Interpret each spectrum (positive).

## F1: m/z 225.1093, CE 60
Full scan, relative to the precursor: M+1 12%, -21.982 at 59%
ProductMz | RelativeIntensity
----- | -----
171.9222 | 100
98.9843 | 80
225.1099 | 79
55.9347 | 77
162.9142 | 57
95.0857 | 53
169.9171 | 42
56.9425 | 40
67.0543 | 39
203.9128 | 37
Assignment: Unassigned. It comes off at 444 s.

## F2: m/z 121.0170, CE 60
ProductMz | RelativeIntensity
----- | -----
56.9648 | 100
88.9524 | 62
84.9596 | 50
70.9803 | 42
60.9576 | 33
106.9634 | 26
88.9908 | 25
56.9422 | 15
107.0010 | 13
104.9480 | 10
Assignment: Probably not a sample metabolite as such: calcium adduct ion, CaC2H9O3+. (p = 0.84) The spectrum may be mixed. It comes off at 446 s.

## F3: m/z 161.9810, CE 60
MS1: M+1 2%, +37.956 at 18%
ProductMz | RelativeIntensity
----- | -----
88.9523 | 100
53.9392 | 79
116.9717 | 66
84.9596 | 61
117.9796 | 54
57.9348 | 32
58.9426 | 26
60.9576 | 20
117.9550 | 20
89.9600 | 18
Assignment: Likely inorganic or metal-containing ion. (p = 0.80). It comes off at 450 s.

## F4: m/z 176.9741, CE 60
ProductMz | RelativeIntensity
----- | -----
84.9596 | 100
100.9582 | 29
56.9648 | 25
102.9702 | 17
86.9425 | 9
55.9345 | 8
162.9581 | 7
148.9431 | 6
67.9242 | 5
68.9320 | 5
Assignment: Likely inorganic or metal-containing ion. (p = 0.80) The spectrum may be mixed. It comes off at 457 s.

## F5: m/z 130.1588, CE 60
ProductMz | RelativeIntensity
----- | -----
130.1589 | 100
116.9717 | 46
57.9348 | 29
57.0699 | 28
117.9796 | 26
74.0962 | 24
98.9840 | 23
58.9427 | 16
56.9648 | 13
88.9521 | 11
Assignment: Ion formula C8H20N+; adduct and structure open. Some main peaks are unassigned, so the spectrum may be mixed. The spectrum may be mixed. It comes off at 463 s.

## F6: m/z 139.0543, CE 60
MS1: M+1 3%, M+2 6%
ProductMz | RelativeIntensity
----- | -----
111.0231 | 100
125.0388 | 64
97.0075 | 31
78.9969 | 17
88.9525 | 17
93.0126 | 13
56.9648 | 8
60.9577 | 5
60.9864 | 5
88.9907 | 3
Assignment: Precursor loses C2H4 to 111.0231, C3H6 to 97.0075, C2H6O to 93.0126. It comes off at 464 s.

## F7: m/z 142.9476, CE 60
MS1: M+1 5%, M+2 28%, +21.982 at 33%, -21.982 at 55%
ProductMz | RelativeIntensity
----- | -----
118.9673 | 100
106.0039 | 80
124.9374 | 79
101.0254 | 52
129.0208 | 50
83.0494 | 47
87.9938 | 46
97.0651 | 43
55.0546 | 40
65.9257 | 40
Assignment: Precursor loses H2O to 124.9374. It comes off at 470 s.

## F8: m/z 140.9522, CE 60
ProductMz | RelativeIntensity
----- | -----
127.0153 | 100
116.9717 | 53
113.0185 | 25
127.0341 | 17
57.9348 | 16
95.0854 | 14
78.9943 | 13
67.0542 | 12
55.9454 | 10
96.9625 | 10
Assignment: Unknown. The spectrum may be mixed. It comes off at 475 s.

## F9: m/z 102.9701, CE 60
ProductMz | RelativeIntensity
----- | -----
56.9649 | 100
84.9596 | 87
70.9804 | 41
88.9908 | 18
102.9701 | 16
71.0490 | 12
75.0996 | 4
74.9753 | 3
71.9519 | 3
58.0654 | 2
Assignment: Probably not a sample metabolite as such: calcium adduct ion, CaCH3O3+. (p = 0.91) The spectrum may be mixed. It comes off at 485 s.

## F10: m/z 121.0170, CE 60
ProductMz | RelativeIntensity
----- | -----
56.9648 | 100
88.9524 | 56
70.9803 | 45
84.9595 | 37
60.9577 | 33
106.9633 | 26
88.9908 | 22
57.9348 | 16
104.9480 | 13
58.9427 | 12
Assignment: Likely inorganic or metal-containing ion. (p = 0.80) The spectrum may be mixed. It comes off at 486 s.

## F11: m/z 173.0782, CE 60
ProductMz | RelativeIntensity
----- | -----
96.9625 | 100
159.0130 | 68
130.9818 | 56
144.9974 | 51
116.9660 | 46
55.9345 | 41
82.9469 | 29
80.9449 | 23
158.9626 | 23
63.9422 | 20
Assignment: Likely inorganic or metal-containing ion. (p = 0.80) The spectrum may be mixed. It comes off at 494 s.

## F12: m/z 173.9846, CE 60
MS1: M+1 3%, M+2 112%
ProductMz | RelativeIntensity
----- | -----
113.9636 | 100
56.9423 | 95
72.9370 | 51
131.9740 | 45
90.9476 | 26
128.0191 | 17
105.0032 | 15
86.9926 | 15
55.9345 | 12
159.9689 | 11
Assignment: Likely inorganic or metal-containing ion. (p = 0.80). It comes off at 496 s.

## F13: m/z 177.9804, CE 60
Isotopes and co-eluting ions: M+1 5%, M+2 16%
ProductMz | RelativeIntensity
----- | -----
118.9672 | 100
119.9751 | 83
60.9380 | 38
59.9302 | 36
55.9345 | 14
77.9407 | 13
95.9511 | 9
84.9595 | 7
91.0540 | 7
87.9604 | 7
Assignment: Likely inorganic or metal-containing ion. (p = 0.80). It comes off at 502 s.

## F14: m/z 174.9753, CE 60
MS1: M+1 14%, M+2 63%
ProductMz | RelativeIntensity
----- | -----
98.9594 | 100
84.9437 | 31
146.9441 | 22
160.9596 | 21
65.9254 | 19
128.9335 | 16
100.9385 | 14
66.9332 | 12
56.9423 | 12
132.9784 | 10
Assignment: Likely inorganic or metal-containing ion. (p = 0.80). It comes off at 506 s.

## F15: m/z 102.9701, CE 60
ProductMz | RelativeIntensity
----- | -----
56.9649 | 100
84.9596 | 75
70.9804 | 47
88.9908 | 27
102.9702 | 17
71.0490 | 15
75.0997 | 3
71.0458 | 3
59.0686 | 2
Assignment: Probably not a sample metabolite as such: calcium adduct ion, CaCH3O3+. (p = 0.91) The spectrum may be mixed. It comes off at 515 s.

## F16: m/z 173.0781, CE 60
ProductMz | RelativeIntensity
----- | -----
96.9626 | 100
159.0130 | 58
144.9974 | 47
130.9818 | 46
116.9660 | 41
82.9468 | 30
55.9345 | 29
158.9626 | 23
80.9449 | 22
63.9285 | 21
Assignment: Likely inorganic or metal-containing ion. (p = 0.80) The spectrum may be mixed. It comes off at 521 s.

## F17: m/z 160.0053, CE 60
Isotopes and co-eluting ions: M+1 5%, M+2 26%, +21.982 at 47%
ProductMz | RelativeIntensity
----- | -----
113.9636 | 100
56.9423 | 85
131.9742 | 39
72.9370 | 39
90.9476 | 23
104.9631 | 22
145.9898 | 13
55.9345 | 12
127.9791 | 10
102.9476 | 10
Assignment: Likely inorganic or metal-containing ion. (p = 0.80). It comes off at 522 s.

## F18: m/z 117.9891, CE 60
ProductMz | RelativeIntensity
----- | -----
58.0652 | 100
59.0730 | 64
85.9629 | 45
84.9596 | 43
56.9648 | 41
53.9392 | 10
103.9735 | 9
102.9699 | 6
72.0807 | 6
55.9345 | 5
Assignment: Likely inorganic or metal-containing ion. (p = 0.80) The spectrum may be mixed. It comes off at 526 s.

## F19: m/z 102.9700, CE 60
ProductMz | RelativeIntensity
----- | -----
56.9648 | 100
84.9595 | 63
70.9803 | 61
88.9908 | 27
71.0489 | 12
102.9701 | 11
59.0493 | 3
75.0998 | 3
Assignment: Probably not a sample metabolite as such: calcium adduct ion, CaCH3O3+. (p = 0.91) The spectrum may be mixed. It comes off at 542 s.

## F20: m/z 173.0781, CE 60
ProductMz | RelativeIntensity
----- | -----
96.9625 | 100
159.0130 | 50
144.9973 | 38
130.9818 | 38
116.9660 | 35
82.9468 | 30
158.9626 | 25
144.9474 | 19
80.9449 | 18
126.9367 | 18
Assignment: Likely inorganic or metal-containing ion. (p = 0.80) The spectrum may be mixed. It comes off at 550 s.

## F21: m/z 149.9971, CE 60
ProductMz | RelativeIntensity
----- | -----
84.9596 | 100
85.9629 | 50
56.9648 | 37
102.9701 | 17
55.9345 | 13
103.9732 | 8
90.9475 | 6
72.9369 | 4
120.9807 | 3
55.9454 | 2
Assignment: Likely inorganic or metal-containing ion. (p = 0.80) The spectrum may be mixed. It comes off at 557 s.

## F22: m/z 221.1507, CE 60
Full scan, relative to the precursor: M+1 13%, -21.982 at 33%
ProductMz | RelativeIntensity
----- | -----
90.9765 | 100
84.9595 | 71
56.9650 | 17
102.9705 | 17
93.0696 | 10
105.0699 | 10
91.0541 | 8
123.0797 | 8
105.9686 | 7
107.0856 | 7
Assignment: Unknown. It comes off at 558 s.

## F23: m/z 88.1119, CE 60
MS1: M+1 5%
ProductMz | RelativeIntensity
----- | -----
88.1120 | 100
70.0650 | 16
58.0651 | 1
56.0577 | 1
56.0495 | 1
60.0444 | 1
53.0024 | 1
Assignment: Ion formula C5H14N+; adduct and structure open. It comes off at 559 s.

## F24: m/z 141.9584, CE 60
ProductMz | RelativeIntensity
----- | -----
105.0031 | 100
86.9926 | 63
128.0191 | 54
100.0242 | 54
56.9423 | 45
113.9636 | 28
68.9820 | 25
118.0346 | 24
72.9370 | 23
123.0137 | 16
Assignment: Not annotated. The spectrum may be mixed. It comes off at 563 s.

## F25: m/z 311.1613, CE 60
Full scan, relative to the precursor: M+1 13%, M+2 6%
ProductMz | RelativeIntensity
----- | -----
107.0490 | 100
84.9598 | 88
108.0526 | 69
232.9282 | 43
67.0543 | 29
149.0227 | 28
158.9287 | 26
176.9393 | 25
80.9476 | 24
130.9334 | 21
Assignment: Ion formula C15H28KO4+; adduct and structure open. This ion alone may not settle the call. Some main peaks are unassigned, so the spectrum may be mixed. It comes off at 585 s.

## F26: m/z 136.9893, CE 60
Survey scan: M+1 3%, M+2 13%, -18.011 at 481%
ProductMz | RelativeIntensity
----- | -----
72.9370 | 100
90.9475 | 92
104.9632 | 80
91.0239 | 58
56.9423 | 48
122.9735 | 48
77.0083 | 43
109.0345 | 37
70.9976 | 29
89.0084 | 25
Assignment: Precursor loses CH4O to 104.9632, C2H6O to 90.9475. It comes off at 595 s.

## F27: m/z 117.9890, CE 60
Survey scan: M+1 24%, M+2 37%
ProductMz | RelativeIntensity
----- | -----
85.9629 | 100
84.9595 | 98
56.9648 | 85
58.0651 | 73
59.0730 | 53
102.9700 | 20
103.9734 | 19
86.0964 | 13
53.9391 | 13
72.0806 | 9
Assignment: Likely inorganic or metal-containing ion. (p = 0.80). It comes off at 606 s.

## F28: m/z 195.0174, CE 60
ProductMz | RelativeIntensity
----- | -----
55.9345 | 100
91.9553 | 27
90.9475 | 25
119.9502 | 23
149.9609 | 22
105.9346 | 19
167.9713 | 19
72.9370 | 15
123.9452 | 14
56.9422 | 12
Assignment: Likely inorganic or metal-containing ion. (p = 0.80) The spectrum may be mixed. It comes off at 609 s.

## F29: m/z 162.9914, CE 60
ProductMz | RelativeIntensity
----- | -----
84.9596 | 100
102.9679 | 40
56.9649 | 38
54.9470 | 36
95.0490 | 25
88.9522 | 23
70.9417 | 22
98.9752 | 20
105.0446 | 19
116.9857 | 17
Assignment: Likely inorganic or metal-containing ion. (p = 0.80) The spectrum may be mixed. It comes off at 611 s.

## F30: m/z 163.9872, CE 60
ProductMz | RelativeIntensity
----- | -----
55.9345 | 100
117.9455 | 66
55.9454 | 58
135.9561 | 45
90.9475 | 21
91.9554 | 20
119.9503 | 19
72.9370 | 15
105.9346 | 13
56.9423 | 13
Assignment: Likely inorganic or metal-containing ion. A better scan would help confirm this. (p = 0.78) The spectrum may be mixed. It comes off at 612 s.

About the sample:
Instrument: Thermo Q Exactive Orbitrap
Study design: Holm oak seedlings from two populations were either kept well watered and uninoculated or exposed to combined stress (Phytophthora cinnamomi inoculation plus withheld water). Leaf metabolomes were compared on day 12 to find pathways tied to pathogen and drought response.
This injection: method: positive mode; run type: standard; material: cytokinins mix; chromatography: Reversed phase; ACQUITY UPLC BEH C18 (100 x 2.1mm,1.7um)
Study: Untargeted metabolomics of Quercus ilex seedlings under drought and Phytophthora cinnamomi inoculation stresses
